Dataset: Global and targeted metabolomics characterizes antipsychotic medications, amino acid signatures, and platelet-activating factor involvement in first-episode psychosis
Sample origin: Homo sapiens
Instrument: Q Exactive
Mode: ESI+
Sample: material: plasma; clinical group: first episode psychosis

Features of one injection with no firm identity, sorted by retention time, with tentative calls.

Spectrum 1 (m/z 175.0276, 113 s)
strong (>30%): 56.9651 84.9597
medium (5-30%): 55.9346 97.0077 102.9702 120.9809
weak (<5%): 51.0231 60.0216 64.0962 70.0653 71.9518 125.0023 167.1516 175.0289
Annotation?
Reads as inorganic or metal-containing ion.

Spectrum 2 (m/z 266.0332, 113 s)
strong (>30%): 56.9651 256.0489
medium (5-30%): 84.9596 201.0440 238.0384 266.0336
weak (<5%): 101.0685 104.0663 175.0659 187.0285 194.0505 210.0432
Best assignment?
Probably not a sample metabolite as such: calcium adduct ion, CaC10H12NO5+.

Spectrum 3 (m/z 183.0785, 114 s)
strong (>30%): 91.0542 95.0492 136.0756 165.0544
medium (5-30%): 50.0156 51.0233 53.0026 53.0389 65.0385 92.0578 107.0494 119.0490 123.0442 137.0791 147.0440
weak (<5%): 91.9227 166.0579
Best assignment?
Fragments with one fitting formula: 123.0442 C7H7O2+, 107.0494 C7H7O+, 95.0492 C6H7O+, 91.0542 C7H7+, 65.0385 C5H5+, 53.0389 C4H5+, 51.0233 C4H3+. No confident formula. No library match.

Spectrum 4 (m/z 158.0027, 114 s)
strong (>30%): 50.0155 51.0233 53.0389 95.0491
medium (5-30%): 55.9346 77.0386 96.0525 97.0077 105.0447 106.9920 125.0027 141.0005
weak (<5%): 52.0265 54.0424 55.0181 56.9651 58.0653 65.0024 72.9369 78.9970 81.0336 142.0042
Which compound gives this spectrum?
Fragments with one fitting formula: 53.0389 C4H5+, 51.0233 C4H3+. No confident formula. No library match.

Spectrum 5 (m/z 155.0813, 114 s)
strong (>30%): 56.9651 82.0650 [C5H8N+ (C2H3NO2 lost)] 109.0759 [C6H9N2+ (CH2O2 lost)] 128.0706 [C6H10NO2+ (HCN lost)]
medium (5-30%): 51.9403 53.0388 [C4H5+] 55.9347 57.0702 [C4H9+ (C3H2N2O2 lost)] 67.0292 [C3H3N2+ (C4H8O2 lost)] 67.9350 70.0653 [C4H8N+ (C3H3NO2 lost)] 72.9371 90.9477 100.0755 [C5H10NO+ (C2HNO lost)] 110.0711 127.0805 155.0821 [C7H11N2O2+ (precursor)]
What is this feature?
Ion formula C7H11N2O2+; adduct and structure open. Likely class: Carboxylic acids and derivatives.

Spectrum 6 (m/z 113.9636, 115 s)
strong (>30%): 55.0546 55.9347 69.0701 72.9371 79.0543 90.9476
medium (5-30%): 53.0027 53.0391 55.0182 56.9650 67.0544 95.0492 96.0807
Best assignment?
Probably not a sample metabolite as such: iron adduct ion, FeC2H4NO+.

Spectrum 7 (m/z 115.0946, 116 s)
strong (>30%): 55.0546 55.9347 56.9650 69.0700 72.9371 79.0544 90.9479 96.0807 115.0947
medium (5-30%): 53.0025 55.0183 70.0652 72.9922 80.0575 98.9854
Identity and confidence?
Tentatively Caprolactam, OC1=NCCCCC1 (C6H11NO, [M+H]+). What was isolated is the M+1 isotope of that ion.

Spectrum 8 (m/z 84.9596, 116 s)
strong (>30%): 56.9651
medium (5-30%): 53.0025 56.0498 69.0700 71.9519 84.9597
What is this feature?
Losses from the precursor: CO to 56.9651. No confident formula. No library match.

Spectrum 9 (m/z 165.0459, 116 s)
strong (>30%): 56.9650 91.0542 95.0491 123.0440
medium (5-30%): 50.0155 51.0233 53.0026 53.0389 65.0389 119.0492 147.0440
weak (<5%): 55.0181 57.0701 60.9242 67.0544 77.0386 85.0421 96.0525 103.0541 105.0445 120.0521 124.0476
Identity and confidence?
Fragments with one fitting formula: 91.0542 C7H7+, 65.0389 C5H5+, 53.0389 C4H5+, 51.0233 C4H3+. No confident formula. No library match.

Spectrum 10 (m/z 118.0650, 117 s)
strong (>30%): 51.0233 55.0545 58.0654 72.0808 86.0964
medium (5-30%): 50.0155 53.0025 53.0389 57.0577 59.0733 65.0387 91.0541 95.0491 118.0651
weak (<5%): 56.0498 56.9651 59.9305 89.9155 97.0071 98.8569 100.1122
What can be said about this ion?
Ion formula C8H8N+; adduct and structure open.

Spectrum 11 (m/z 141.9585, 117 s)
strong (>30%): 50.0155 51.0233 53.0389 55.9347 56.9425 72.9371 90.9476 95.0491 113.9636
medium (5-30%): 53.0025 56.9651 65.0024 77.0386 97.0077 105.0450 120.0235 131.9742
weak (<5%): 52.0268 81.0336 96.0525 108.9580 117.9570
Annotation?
Probably not a sample metabolite as such: iron adduct ion, FeC3H4NO2+.

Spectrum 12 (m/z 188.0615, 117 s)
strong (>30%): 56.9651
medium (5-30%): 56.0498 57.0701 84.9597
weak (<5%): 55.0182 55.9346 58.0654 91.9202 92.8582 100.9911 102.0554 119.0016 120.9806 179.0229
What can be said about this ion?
Probably not a sample metabolite as such: calcium adduct ion, CaC9H12N2+.

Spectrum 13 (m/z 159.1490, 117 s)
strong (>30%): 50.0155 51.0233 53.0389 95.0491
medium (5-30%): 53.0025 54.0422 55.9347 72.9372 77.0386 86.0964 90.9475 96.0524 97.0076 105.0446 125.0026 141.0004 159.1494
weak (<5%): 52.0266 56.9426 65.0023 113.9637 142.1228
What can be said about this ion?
Tentative composition C8H19N2O+. Some main peaks are unassigned, so the spectrum may be mixed.

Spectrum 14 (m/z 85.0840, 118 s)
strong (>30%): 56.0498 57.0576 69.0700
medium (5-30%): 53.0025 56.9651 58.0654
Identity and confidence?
Tentative composition C5H10N+. What was isolated is the M+1 isotope of that ion.

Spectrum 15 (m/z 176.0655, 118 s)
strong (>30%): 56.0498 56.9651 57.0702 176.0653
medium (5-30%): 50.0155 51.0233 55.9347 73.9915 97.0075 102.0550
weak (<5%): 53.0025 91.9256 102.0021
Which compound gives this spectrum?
Fragments with one fitting formula: 102.0550 C4H8NO2+. No confident formula. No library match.

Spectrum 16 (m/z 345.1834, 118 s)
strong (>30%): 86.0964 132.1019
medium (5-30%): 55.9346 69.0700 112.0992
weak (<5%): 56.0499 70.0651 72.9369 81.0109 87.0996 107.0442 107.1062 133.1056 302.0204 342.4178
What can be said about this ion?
Fragments with one fitting formula: 132.1019 C6H14NO2+, 86.0964 C5H12N+, 69.0700 C5H9+. Formula candidates: C16H29N2O4S+ (65% of fragment height). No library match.

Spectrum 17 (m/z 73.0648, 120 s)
strong (>30%): 55.0546 [C4H7+ (H2O lost)]
medium (5-30%): 60.9579 73.0649 [C4H9O+ (precursor)]
weak (<5%): 53.0026 53.0389 57.0576 59.8407
Best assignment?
Ion C4H9O+, likely [M+H]+ of C4H8O; structure open.
Ranked candidates for C4H8O [M+H]+: Tetrahydrofuran, C1CCOC1 (0.34) | Butanone, CCC(C)=O (0.08) | 2-methylpropanal, CC(C)C=O (0.06) | Cyclobutanol, OC1CCC1 (0.03) | other (0.49)

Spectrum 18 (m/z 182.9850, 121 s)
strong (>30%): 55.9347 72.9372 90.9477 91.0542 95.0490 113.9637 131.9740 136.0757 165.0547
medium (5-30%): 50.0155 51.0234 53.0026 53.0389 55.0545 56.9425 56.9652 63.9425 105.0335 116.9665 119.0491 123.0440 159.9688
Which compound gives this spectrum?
Reads as inorganic or metal-containing ion. A better scan would help confirm this.

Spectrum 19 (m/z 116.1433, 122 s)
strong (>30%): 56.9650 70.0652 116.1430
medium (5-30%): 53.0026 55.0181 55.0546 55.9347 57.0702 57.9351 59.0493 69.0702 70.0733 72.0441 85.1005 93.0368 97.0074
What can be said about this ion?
Tentative composition C7H18N+. A better scan would help confirm this. Some main peaks are unassigned, so the spectrum may be mixed.

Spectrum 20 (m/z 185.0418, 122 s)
strong (>30%): 55.0545 [C4H7+] 56.9651 57.0702 [C4H9+]
medium (5-30%): 51.0232 [C4H3+] 55.0257 55.9347 57.9351 69.0699 81.0699
What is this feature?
Tentative composition C6H10NaO5+. Another ion of the same compound would help confirm this.

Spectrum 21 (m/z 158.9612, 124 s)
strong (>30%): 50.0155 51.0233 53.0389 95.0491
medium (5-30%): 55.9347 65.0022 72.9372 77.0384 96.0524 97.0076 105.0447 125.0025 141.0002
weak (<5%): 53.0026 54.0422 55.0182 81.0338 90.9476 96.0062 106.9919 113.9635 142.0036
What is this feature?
Probably not a sample metabolite as such: iron adduct ion, FeC3H5NO3+. A better scan would help confirm this.

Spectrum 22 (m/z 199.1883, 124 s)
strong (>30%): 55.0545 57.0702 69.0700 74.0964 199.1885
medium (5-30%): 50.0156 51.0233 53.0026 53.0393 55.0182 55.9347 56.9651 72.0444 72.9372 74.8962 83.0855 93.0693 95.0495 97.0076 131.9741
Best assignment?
Fragments with one fitting formula: 74.0964 C4H12N+. No confident formula. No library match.
